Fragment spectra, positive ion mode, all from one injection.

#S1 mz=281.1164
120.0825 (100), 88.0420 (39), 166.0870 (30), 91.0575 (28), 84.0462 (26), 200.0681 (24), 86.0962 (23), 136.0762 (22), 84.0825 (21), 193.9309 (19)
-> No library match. No formula scored well. Small ions: 120.0825 C8H10N+, 86.0962 C5H12N+. Possible markers: 120.0825 (phenylalanine immonium), 86.0962 (leucine or isoleucine immonium). Observed at 127 s.

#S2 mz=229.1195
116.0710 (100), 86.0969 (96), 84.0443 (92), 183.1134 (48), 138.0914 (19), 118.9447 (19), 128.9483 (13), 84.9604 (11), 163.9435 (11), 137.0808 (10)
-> Ion formula C10H17N2O4+; adduct and structure open. Likely class: Carboxylic acids and derivatives. A better scan would help confirm this. Observed at 123 s.

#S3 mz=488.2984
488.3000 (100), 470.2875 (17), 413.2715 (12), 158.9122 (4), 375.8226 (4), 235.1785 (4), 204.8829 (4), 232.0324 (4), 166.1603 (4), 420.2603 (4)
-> Best ion formula, uncertain: C26H43NNaO6+. Observed at 255 s.

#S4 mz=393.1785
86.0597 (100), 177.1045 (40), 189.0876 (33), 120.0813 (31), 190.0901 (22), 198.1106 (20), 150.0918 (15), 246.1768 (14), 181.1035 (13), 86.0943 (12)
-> Best ion formula, uncertain: C21H26N2NaO4+. A better scan would help confirm this. Observed at 129 s.

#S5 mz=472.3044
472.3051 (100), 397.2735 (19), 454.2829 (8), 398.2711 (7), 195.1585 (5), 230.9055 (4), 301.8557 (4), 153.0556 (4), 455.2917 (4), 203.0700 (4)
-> Ion formula C26H43NNaO5+; adduct and structure open. A better scan would help confirm this. Observed at 306 s.

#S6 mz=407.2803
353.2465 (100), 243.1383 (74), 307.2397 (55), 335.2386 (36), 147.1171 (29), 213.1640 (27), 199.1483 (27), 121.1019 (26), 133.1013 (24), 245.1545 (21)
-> [M+H]+ of C24H38O5, probably 3-alpha-7-beta-12-keto, CC(CCC(=O)O)C1CCC2C3C(O)CC4CC(O)CCC4(C)C3CC(=O)C12C. Observed at 269 s.

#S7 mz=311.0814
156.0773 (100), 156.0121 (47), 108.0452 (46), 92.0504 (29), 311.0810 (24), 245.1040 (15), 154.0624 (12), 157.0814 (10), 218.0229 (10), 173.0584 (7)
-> [M+H]+ of C12H14N4O4S, probably Sulfadimethoxine, COc1cc(NS(=O)(=O)c2ccc(N)cc2)nc(OC)n1. Likely class: Benzene and substituted derivatives. Observed at 203 s.
Ranked candidates for C12H14N4O4S [M+H]+: Sulfadimethoxine, COc1cc(NS(=O)(=O)c2ccc(N)cc2)nc(OC)n1: 0.79; sulphamoprine, COc1cc(OC)nc(NS(=O)(=O)c2ccc(N)cc2)n1: 0.09; Sulfadoxine, COc1ncnc(NS(=O)(=O)c2ccc(N)cc2)c1OC: 0.05; something else: 0.07

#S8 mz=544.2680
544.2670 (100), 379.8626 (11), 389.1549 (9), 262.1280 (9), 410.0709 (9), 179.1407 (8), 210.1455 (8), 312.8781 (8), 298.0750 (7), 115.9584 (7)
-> Best ion formula, uncertain: C31H39NNaO6+. A better scan would help confirm this. Observed at 288 s.

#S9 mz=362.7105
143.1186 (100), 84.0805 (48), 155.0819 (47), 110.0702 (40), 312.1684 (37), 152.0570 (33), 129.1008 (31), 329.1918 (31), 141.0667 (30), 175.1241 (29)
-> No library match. No formula scored well. Small ions: 141.0667 C6H9N2O2+, 84.0805 C5H10N+. Possible markers: 84.0805 (lysine or pipecolate immonium). Observed at 132 s.

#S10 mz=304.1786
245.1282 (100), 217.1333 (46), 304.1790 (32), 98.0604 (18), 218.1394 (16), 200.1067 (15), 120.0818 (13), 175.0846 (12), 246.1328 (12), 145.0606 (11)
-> [M+H]+ of C15H21N5O2; probably N=C(N)NCCCC1NC(=O)C(Cc2ccccc2)NC1=O or a near isomer. Likely class: Carboxylic acids and derivatives. Observed at 116 s.
Ranked candidates for C15H21N5O2 [M+H]+: N=C(N)NCCCC1NC(=O)C(Cc2ccccc2)NC1=O: 0.73; something else: 0.27

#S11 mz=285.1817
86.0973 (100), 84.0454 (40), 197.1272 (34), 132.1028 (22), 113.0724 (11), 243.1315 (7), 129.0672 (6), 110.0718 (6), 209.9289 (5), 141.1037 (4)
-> Best ion formula, uncertain: C14H25N2O4+. Likely class: Carboxylic acids and derivatives. Observed at 211 s.

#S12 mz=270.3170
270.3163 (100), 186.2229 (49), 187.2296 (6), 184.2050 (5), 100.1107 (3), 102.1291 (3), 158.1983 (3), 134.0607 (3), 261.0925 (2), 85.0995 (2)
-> Best ion formula, uncertain: C18H40N+. Likely class: Organonitrogen compounds. A better scan would help confirm this. Observed at 313 s.

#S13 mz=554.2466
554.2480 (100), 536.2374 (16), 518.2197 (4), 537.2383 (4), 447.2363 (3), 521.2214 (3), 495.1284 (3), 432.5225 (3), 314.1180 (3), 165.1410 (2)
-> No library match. No formula scored well. Precursor loses H2O to 536.2374. Observed at 240 s.

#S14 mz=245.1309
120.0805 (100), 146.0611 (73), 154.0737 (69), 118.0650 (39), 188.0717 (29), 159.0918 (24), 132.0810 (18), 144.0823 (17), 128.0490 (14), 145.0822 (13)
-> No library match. No formula scored well. Small ions: 144.0823 C10H10N+. Observed at 171 s.

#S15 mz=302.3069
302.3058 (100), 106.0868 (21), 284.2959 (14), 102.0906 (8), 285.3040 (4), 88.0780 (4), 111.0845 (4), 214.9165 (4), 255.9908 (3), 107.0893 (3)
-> Ion C18H40NO2+, likely [M+H]+ of C18H39NO2; structure open. Observed at 306 s.

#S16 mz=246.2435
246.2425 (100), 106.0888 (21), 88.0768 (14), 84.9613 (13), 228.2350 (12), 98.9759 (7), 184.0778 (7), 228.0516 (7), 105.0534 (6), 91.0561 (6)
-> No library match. No formula scored well. Precursor loses H2O to 228.2350. Small ions: 88.0768 C4H10NO+. Observed at 219 s.

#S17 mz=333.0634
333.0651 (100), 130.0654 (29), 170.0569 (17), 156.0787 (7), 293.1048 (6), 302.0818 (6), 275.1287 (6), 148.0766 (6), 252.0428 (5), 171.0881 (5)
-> [M+Na]+ of C12H14N4O4S; probably Sulfadimethoxine, COc1cc(NS(=O)(=O)c2ccc(N)cc2)nc(OC)n1 or a near isomer. This ion alone may not settle the call. Observed at 205 s.

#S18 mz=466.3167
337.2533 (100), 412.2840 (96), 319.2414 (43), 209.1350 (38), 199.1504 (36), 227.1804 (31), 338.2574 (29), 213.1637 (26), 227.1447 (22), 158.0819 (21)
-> [M+H]+ of C26H43NO6, probably glycocholic acid, CC(CCC(=O)NCC(=O)O)C1CCC2C3C(O)CC4CC(O)CCC4(C)C3CC(O)C12C. Likely class: Steroids and steroid derivatives. Observed at 255 s.
Ranked candidates for C26H43NO6 [M+H]+: glycocholic acid, CC(CCC(=O)NCC(=O)O)C1CCC2C3C(O)CC4CC(O)CCC4(C)C3CC(O)C12C: 0.87; something else: 0.13

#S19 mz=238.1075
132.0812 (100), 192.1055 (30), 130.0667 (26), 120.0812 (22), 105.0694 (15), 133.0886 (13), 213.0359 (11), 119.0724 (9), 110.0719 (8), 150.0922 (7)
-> Tentatively 2-[(2-methoxyacetyl)amino]-3-phenylpropanoic acid, COCC(=O)NC(Cc1ccccc1)C(=O)O or a related isomer (C12H15NO4, [M+H]+). Likely class: Carboxylic acids and derivatives. A better scan would help confirm this. Observed at 126 s.
Ranked candidates for C12H15NO4 [M+H]+: 2-[(2-methoxyacetyl)amino]-3-phenylpropanoic acid, COCC(=O)NC(Cc1ccccc1)C(=O)O: 0.30; N-lactoyl-phenylalanine, CC(O)C(=O)NC(Cc1ccccc1)C(=O)O: 0.04; something else: 0.66

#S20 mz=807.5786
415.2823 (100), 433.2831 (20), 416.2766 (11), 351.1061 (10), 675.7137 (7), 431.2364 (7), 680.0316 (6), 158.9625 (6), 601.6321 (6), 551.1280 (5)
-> Ion formula C48H80NaO8+; adduct and structure open. A better scan would help confirm this. Observed at 350 s.

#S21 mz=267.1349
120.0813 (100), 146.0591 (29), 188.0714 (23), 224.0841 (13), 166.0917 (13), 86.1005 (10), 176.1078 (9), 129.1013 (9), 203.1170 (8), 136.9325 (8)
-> Ion C13H19N2O4+, likely [M+H]+ of C13H18N2O4; structure open. Likely class: Carboxylic acids and derivatives. A better scan would help confirm this. Observed at 121 s.

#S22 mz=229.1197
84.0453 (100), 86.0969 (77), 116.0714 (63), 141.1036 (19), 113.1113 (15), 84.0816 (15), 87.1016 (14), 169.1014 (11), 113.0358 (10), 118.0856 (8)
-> Ion C10H17N2O4+, likely [M+H]+ of C10H16N2O4; structure open. Likely class: Carboxylic acids and derivatives. Observed at 130 s.

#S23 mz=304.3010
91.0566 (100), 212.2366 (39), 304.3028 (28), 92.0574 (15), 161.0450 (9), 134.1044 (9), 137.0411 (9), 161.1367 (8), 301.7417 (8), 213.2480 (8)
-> Ion formula C21H38N+; adduct and structure open. A better scan would help confirm this. Some main peaks are unassigned, so the spectrum may be mixed. Observed at 337 s.

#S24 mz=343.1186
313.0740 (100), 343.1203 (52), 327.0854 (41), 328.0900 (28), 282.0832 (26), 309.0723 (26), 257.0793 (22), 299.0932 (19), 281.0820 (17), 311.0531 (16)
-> Ion C19H19O6+, likely [M+H]+ of C19H18O6; structure open. Observed at 298 s.

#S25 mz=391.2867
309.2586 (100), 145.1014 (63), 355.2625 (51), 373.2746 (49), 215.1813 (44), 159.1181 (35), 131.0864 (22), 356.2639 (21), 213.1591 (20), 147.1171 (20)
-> Ion C24H39O4+, likely [M+H]+ of C24H38O4; structure open. Likely class: Steroids and steroid derivatives. A better scan would help confirm this. Observed at 328 s.
Ranked candidates for C24H38O4 [M+H]+: Apocholic acid, CC(CCC(=O)O)C1CCC2=C3CCC4CC(O)CCC4(C)C3CC(O)C21C: 0.30; CC(CCC(=O)O)C1CCC2C3CCC4CCCCC4(C)C3C(=O)C(O)C12C: 0.06; 3beta-Hydroxy-11-oxo-5beta-cholan-24-oic Acid, CC(CCC(=O)O)C1CCC2C3CCC4CC(O)CCC4(C)C3C(=O)CC12C: 0.05; 3a,7k-chenodeoxy-cholic-acid, CC(CCC(=O)O)C1CCC2C3C(=O)CC4CC(O)CCC4(C)C3CCC12C: 0.03; something else: 0.56

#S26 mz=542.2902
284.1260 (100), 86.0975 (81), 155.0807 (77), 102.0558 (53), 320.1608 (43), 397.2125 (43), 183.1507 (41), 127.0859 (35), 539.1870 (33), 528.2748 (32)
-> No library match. No formula scored well. Small ions: 102.0558 C4H8NO2+, 86.0975 C5H12N+. Possible markers: 86.0975 (leucine or isoleucine immonium). Observed at 156 s.

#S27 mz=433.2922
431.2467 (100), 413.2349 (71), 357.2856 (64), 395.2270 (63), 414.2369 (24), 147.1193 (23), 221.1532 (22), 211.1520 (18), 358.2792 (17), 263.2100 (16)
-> Best ion formula, uncertain: C24H42NaO5+. This ion alone may not settle the call. Some main peaks are unassigned, so the spectrum may be mixed. Observed at 354 s.

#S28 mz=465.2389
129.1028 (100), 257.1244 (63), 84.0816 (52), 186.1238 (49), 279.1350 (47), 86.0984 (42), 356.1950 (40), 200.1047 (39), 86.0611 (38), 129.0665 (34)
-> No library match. No formula scored well. Small ions: 129.0665 C5H9N2O2+, 86.0611 C4H8NO+, 84.0816 C5H10N+. Possible markers: 84.0816 (lysine or pipecolate immonium). Observed at 133 s.

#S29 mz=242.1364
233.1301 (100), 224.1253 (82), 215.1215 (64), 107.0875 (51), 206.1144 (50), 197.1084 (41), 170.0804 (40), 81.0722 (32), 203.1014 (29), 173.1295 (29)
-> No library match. No formula scored well. Observed at 295 s.

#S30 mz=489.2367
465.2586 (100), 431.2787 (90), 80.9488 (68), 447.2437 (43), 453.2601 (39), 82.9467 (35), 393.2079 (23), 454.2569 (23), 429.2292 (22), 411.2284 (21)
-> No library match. No formula scored well. Observed at 298 s.

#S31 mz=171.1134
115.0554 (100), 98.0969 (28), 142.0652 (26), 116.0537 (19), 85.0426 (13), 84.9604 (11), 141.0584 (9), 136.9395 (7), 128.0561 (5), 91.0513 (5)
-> Best ion formula, uncertain: C8H15N2O2+. Some main peaks are unassigned, so the spectrum may be mixed. Observed at 120 s.

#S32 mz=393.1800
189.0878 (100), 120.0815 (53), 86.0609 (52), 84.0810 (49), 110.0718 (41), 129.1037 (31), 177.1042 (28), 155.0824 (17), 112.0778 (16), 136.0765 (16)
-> Best ion formula, uncertain: C21H26N2NaO4+. A better scan would help confirm this. Observed at 133 s.

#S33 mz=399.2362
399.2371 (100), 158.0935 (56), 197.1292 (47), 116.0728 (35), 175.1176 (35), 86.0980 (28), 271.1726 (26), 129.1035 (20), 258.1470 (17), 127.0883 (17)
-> Tentatively Pyroglutamylisoleucylarginine, CCC(C)C(NC(=O)C1CCC(=O)N1)C(=O)NC(CCCN=C(N)N)C(=O)O or a related isomer (C17H30N6O5, [M+H]+). Observed at 115 s.

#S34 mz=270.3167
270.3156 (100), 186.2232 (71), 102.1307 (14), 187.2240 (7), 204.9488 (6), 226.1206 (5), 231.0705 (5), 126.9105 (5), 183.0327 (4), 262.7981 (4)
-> Ion formula C18H40N+; adduct and structure open. Likely class: Organonitrogen compounds. A better scan would help confirm this. Observed at 312 s.

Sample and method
Source given for the study: multiple bacteria species
Mass spectrometer: maXis
Method: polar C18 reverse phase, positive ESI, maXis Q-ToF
Strain: Collinsella sp. 4_8_47FAA
Extract: methanol
Material: bacterial culture
Time: 72 h anaerobic incubation
Medium: fecal culture medium with bile salts
Data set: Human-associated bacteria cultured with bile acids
